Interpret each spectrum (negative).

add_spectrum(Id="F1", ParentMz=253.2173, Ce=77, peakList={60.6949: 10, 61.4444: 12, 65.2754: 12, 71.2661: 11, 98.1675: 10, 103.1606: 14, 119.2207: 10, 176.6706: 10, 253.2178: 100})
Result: Best ion formula, uncertain: C16H29O2-. This scan alone may not settle the call. Retention 9.7 min.

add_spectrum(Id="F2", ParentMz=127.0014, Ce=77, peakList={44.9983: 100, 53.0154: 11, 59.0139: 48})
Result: Reads as salt cluster ion (C3H4O4Na-). Confidence 0.97. Retention 9.7 min.

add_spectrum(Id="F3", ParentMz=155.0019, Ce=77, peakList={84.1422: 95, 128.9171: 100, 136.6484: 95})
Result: Best ion formula, uncertain: C3H7O5S-. This scan alone may not settle the call. Some main peaks are unassigned, so the spectrum may be mixed. Retention 9.7 min.

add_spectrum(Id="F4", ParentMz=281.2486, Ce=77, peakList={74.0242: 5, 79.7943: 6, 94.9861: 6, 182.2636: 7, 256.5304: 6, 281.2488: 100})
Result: The ion is C18H33O2-. This scan alone may not settle the call. Retention 9.7 min.

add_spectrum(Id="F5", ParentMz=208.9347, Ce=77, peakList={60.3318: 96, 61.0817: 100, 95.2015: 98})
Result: Best ion formula, uncertain: C2H6ClO5S2-. Another ion of the same compound would help confirm this. Some main peaks are unassigned, so the spectrum may be mixed. Retention 9.7 min.

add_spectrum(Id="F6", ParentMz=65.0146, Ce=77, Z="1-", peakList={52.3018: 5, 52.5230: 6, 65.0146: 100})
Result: Best ion formula, uncertain: C3HN2-. This scan alone may not settle the call. Retention 9.8 min.

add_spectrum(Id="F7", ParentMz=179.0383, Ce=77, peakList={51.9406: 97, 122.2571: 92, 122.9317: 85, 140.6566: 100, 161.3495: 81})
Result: Best ion formula, uncertain: C6H11O4S-. This scan alone may not settle the call. Some main peaks are unassigned, so the spectrum may be mixed. Retention 9.8 min.

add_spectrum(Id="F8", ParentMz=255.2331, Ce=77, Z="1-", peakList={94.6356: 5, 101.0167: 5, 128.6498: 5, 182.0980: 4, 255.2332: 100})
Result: The ion is C16H31O2-. This scan alone may not settle the call. Retention 9.8 min.

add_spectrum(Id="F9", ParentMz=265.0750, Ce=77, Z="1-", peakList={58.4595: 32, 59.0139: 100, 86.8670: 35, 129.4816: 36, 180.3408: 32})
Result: Best ion formula, uncertain: C10H17O6S-. This scan alone may not settle the call. Retention 9.8 min.

add_spectrum(Id="F10", ParentMz=89.0245, Ce=77, peakList={43.0191: (31, "C2H3O- (CH2O2 lost)"), 45.4648: 8, 71.9942: 10, 89.0245: (100, "C3H5O3- precursor")})
Result: The ion is C3H5O3-. This scan alone may not settle the call. Confidence 0.98. Retention 9.8 min.

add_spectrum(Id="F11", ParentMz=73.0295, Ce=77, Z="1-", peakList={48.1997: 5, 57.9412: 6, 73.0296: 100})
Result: Best ion formula, uncertain: C3H5O2-. This scan alone may not settle the call. Retention 9.8 min.

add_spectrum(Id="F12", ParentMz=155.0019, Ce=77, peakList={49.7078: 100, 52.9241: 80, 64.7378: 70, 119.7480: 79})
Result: Best ion formula, uncertain: C3H7O5S-. This scan alone may not settle the call. Some main peaks are unassigned, so the spectrum may be mixed. Retention 9.8 min.

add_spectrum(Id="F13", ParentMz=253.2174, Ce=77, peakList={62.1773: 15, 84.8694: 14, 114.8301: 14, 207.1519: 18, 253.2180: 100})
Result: The ion is C16H29O2-. This scan alone may not settle the call. Retention 9.8 min.

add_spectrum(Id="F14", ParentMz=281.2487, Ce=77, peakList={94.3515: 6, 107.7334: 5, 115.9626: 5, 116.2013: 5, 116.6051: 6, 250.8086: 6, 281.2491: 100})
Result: The ion is C18H33O2-. This scan alone may not settle the call. Retention 9.8 min.

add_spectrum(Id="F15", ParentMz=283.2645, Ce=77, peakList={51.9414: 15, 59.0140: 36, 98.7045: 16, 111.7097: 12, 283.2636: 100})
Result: The ion is C18H35O2-. This scan alone may not settle the call. Retention 9.8 min.

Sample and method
Instrument: Thermo Orbitrap Exploris 240
Run type: blank
Sample metadata: material: Bacterial cells
Study: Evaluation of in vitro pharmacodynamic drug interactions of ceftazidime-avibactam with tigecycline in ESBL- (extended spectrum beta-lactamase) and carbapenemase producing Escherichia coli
